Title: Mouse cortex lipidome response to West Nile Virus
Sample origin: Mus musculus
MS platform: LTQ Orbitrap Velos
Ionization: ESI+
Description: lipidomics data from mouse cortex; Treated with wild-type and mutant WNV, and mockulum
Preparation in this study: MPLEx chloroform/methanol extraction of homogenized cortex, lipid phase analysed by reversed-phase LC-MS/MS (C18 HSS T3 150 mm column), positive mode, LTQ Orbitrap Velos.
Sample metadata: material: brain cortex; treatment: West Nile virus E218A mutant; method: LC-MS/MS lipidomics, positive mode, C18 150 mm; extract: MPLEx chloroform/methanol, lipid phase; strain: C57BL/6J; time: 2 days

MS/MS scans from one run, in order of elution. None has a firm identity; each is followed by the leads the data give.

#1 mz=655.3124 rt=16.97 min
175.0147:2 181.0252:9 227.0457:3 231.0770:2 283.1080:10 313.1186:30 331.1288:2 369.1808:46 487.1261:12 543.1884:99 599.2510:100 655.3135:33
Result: Losses from the precursor: C4H8 to 599.2510. Tentative formulas, best first: C33H53O9P2+ (100% of fragment height); C40H44N2NaO5+ (100% of fragment height).

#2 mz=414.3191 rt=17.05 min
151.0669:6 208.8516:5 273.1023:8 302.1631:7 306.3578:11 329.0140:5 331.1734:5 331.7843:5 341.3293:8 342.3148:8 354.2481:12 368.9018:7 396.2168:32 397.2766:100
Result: The ion is C23H44NO5+. A better scan would help confirm this. Much of the strong signal is not assigned to this ion.

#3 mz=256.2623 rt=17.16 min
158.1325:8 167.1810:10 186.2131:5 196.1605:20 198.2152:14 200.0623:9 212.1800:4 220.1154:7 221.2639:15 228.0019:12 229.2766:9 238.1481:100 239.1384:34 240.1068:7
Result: Ion formula probably C16H34NO+. A better scan would help confirm this.

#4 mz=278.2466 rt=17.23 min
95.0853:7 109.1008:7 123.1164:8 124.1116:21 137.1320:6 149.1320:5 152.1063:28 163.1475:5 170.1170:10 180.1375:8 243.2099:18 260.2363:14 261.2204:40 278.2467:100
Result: A weak lead: FA 18:3 amide, C18H31NO, [M+H]+. Estimated probability 0.56.
Peak assignments: 95.0853 C7H11+; 109.1008 C8H13+; 123.1164 C9H15+; 124.1116 C8H14N+; 137.1320 C10H17+; 149.1320 C11H17+; 152.1063 C9H14NO+; 163.1475 C12H19+; 180.1375 C11H18NO+; 243.2099 C18H27+; 260.2363 C18H30N+; 261.2204 C18H29O+; 278.2467 C18H32NO+ precursor

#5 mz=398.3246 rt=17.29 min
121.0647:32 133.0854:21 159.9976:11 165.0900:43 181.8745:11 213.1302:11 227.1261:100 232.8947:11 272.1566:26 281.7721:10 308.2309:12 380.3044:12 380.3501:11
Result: Ion formula probably C23H44NO4+. Estimated probability 0.60.
Peak assignments: 121.0647 C8H9O+; 165.0900 C10H13O2+; 227.1261 C12H19O4+

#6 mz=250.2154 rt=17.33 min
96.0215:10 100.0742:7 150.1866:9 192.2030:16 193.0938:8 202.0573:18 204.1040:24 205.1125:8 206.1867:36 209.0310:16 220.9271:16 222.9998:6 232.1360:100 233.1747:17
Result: Ion formula probably C16H28NO+. A better scan would help confirm this.

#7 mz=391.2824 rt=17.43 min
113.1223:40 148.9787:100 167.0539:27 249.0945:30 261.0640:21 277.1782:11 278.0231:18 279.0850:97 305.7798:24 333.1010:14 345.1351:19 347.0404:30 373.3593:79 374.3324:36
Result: Ion formula probably C24H39O4+. Much of the strong signal is not assigned to this ion.

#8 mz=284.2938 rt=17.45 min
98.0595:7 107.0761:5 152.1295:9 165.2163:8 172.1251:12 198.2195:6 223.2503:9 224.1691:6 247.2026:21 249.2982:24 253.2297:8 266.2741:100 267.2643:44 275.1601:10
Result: Ion formula probably C18H38NO+.

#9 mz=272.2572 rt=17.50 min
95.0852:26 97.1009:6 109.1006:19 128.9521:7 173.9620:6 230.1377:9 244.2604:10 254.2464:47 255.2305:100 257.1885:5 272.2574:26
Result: Tentatively Myristoyl Ethanolamide, CCCCCCCCCCCCCC(=O)NCCO or a related isomer (C16H33NO2, [M+H]+). Class: Organonitrogen compounds. Estimated probability 0.62.
Peak assignments: 95.0852 C7H11+; 97.1009 C7H13+; 109.1006 C8H13+; 254.2464 C16H32NO+; 255.2305 C16H31O2+; 272.2574 C16H34NO2+ precursor
Structure candidates for C16H33NO2 [M+H]+, most likely first: 0.62 Myristoyl Ethanolamide, CCCCCCCCCCCCCC(=O)NCCO; 0.08 N-(3-hydroxypropyl)tridecanamide, CCCCCCCCCCCCC(=O)NCCCO; 0.30 none of these

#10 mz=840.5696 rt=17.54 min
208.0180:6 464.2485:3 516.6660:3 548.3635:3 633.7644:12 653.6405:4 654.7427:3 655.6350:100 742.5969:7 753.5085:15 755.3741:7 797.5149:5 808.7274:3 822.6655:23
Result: A weak lead: PS 40:4, C46H82NO10P, [M+H]+. A better scan would help confirm this. Estimated probability 0.67.
Peak assignments: 655.6350 C45H83O2+; 742.5969 C46H80NO6+; 753.5085 C45H72NO6P+•

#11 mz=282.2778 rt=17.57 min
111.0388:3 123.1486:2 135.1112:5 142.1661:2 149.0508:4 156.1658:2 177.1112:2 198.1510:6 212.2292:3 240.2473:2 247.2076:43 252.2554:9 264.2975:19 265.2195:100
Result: Ion formula probably C18H36NO+. Much of the strong signal is not assigned to this ion.

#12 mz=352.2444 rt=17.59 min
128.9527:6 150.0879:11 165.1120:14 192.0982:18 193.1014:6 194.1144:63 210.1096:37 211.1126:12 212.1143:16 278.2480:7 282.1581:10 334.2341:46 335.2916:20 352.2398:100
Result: Losses from the precursor: H2O to 334.2341. Tentative formulas, best first: C18H35NNaO4+ (66% of fragment height).

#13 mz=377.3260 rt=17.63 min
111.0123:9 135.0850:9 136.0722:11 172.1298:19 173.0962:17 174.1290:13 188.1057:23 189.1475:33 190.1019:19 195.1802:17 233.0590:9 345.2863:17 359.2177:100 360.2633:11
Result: Not annotated.

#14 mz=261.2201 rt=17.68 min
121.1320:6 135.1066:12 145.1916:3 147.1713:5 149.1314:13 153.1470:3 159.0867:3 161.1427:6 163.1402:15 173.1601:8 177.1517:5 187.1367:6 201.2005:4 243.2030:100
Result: Ion formula probably C18H29O+. A better scan would help confirm this. Much of the strong signal is not assigned to this ion.

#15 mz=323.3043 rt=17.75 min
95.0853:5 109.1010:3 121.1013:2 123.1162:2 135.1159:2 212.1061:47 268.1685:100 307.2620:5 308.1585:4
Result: The ion is C20H39N2O+. A better scan would help confirm this. Much of the strong signal is not assigned to this ion.

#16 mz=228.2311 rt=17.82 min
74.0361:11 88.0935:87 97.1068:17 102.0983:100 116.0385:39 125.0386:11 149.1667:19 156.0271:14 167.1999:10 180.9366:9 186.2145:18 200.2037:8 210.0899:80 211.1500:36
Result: Ion formula probably C14H30NO+. A better scan would help confirm this. Much of the strong signal is not assigned to this ion.

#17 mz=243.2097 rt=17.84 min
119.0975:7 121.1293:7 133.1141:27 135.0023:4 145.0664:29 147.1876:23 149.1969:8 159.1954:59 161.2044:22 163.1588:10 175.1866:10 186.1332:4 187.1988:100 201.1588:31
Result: Ion formula probably C18H27+. Another ion of the same compound would help confirm this. Much of the strong signal is not assigned to this ion.

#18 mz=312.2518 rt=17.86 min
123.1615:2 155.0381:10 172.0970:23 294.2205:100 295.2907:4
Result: The ion is C18H34NO3+. A better scan would help confirm this.

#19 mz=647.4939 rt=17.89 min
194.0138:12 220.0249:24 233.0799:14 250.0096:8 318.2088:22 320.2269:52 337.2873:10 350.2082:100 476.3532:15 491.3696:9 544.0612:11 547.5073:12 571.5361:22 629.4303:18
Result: Ion formula probably C36H68N2NaO6+. A better scan would help confirm this.

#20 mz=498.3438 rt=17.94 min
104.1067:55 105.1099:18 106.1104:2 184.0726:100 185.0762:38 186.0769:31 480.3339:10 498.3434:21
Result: The ion is C24H51NO7P+. Class: Glycerophospholipids. What was isolated is the M+2 isotope of that ion. Estimated probability 0.95.

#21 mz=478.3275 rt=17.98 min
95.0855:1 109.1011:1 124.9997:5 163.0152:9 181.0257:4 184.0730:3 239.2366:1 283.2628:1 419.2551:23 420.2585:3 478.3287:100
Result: Likely the lipid LPC O-16:2 (C24H48NO6P, [M+H]+). Estimated probability 0.74.
Peak assignments: 124.9997 C2H6O4P+; 163.0152 C5H8O4P+; 181.0257 C5H10O5P+; 184.0730 C5H15NO4P+; 239.2366 C16H31O+; 283.2628 C18H35O2+; 419.2551 C21H40O6P+; 478.3287 C24H49NO6P+ precursor

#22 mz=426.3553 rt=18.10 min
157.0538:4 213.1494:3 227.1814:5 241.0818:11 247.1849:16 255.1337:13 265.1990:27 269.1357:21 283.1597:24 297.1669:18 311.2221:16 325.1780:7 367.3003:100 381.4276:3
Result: Ion formula probably C25H48NO4+. A better scan would help confirm this.

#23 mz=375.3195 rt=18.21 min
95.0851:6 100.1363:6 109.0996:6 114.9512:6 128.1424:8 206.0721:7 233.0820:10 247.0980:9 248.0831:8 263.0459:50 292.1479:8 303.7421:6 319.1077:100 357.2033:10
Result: Small ions: 128.1424 C8H18N+, 95.0851 C7H11+.

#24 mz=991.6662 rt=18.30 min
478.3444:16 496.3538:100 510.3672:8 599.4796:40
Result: The ion is C48H101N2O14P2+. A better scan would help confirm this. Estimated probability 0.97.
Peak assignments: 510.3672 C29H53NO4P+; 599.4796 C35H68O5P+

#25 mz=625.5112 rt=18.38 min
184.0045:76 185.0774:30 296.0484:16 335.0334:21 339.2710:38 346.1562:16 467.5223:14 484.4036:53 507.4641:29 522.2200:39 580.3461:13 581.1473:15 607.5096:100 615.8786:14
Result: Ion formula probably C36H69N2O6+. Another ion of the same compound would help confirm this.

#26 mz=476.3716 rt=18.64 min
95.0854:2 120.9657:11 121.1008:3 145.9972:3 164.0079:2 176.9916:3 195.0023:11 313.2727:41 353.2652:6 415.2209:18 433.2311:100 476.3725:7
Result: Ion formula probably C29H50NO4+. Much of the strong signal is not assigned to this ion.

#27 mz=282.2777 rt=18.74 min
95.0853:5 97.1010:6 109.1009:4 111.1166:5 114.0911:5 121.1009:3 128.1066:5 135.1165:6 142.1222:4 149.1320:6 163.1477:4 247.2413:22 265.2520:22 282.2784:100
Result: A weak lead: FA 18:1 amide, C18H35NO, [M+H]+. Estimated probability 0.50.
Peak assignments: 95.0853 C7H11+; 97.1010 C7H13+; 109.1009 C8H13+; 111.1166 C8H15+; 114.0911 C6H12NO+; 121.1009 C9H13+; 128.1066 C7H14NO+; 135.1165 C10H15+; 142.1222 C8H16NO+; 149.1320 C11H17+; 247.2413 C18H31+; 265.2520 C18H33O+; 282.2784 C18H36NO+ precursor

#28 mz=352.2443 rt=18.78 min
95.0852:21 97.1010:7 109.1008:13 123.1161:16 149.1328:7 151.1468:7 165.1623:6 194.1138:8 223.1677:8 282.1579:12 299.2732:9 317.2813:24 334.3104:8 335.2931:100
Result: Small ions: 123.1161 C9H15+, 109.1008 C8H13+, 97.1010 C7H13+, 95.0852 C7H11+.

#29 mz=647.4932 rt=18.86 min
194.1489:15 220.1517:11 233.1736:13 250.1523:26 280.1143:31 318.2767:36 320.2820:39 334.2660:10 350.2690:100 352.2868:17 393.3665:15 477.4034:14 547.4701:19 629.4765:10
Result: Ion C36H68N2NaO6+, likely [M+Na]+ of C36H68N2O6; structure open. A better scan would help confirm this. Estimated probability 0.71.
Peak assignments: 233.1736 C12H25O4+; 280.1143 C12H19NNaO5+; 318.2767 C19H37NNaO+; 320.2820 C20H36N2O+•; 350.2690 C21H36NO3+; 352.2868 C24H36N2+•; 477.4034 C29H53N2O3+
